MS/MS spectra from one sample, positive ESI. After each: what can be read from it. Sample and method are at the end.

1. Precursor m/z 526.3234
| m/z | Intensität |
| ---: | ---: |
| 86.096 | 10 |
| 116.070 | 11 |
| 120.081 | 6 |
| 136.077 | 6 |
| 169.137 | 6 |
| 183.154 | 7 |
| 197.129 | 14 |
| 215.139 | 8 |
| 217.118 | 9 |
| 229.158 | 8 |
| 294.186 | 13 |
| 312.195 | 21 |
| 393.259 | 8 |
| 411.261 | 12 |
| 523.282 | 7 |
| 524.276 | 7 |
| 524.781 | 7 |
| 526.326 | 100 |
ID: C25H44N5O7+; most likely C25H43N5O7 as [M+H]+. No structure assigned. Likely class: Polypeptides. A better scan would help confirm this. Estimated probability 0.90. Eluted at 184 s.
Peak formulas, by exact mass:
526.326 precursor
411.261 C20H35N4O5+
393.259 C18H37N2O7+
312.195 C15H26N3O4+
217.118 C9H17N2O4+
197.129 C10H17N2O2+
136.077 C8H10NO+
120.081 C8H10N+
116.070 C5H10NO2+
86.096 C5H12N+

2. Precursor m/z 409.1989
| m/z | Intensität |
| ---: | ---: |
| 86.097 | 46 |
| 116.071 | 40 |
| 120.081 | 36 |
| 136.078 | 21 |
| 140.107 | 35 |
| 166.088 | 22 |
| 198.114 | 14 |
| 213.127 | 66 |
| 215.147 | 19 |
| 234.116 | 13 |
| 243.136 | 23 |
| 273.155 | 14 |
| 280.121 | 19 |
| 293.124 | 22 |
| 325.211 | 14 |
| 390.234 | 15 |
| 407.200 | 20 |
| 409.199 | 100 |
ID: By mass alone: 120.081 C8H10N+, 116.071 C5H10NO2+, 86.097 C5H12N+. Formula: undetermined. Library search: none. Eluted at 177 s.

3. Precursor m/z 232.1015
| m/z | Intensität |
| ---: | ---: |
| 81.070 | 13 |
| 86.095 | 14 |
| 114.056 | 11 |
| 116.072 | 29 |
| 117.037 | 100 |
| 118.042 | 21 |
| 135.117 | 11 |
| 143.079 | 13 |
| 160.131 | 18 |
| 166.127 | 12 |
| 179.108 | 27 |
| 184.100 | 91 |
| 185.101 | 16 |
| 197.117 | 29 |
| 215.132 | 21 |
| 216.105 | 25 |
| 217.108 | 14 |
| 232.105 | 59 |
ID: By mass alone: 135.117 C10H15+, 116.072 C5H10NO2+, 114.056 C5H8NO2+, 81.070 C6H9+. Formula: undetermined. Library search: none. Eluted at 174 s.

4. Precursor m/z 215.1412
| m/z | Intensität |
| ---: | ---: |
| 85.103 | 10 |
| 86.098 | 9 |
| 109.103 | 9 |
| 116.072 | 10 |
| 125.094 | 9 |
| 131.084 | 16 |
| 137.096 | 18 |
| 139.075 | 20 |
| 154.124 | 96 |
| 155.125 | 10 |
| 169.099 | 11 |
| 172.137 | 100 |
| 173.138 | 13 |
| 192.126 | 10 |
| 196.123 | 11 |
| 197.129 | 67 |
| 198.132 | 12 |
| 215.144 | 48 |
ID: Ion formula probably C10H19N2O3+. Estimated probability 0.56. Eluted at 157 s.
Peak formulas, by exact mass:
197.129 C10H17N2O2+
169.099 C8H13N2O2+
154.124 C9H16NO+
139.075 C8H11O2+
137.096 C9H13O+
116.072 C5H10NO2+
109.103 C8H13+
86.098 C5H12N+
85.103 C6H13+

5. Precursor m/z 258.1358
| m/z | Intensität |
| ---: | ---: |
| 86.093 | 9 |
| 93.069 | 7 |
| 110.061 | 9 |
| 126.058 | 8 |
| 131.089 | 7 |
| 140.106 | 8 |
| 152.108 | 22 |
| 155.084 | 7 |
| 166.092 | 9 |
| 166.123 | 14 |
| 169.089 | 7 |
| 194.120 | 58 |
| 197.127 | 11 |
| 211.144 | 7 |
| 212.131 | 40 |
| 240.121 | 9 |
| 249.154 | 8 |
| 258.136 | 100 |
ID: Ion formula probably C12H20NO5+. Eluted at 171 s.

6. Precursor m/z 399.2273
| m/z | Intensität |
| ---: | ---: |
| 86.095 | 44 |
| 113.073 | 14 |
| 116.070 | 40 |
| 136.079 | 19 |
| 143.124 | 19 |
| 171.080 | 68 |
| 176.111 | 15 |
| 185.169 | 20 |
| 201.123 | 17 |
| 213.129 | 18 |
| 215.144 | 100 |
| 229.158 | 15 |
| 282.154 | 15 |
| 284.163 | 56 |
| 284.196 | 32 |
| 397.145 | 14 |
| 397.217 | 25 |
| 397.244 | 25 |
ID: By mass alone: 116.070 C5H10NO2+. Formula: undetermined. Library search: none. Eluted at 160 s.

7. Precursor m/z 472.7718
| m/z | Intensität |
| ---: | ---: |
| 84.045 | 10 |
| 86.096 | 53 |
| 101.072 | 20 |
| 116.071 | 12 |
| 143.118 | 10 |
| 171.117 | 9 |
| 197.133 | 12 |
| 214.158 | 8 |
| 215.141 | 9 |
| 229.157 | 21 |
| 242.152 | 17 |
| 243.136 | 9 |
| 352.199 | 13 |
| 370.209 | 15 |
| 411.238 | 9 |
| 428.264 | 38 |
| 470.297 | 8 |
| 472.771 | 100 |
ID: By mass alone: 116.071 C5H10NO2+, 101.072 C4H9N2O+, 86.096 C5H12N+. Formula: undetermined. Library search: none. Eluted at 185 s.

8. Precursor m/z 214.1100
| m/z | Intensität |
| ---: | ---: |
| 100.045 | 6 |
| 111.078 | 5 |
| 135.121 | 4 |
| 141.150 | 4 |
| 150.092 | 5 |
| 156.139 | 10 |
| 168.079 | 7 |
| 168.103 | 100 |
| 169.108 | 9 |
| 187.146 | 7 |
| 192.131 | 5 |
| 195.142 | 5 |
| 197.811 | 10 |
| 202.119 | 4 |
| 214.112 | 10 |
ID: C10H16NO4+; most likely C10H15NO4 as [M+H]+. No structure assigned. Likely class: Carboxylic acids and derivatives. A better scan would help confirm this. Estimated probability 0.84. Eluted at 164 s.
Peak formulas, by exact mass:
168.103 C9H14NO2+
150.092 C9H12NO+

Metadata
Species: Mus musculus
Acquired on: maXis
Sample metadata: method: reverse phase C18, ESI positive, maXis Impact HD; health: NASH, HCC, CD8KO; genotype: Cd8a knockout; antibiotics: none; material: feces; strain: C57Bl/6; extract: ethanol-water (9:1); time: 11 months; treatment: high-fat diet
Data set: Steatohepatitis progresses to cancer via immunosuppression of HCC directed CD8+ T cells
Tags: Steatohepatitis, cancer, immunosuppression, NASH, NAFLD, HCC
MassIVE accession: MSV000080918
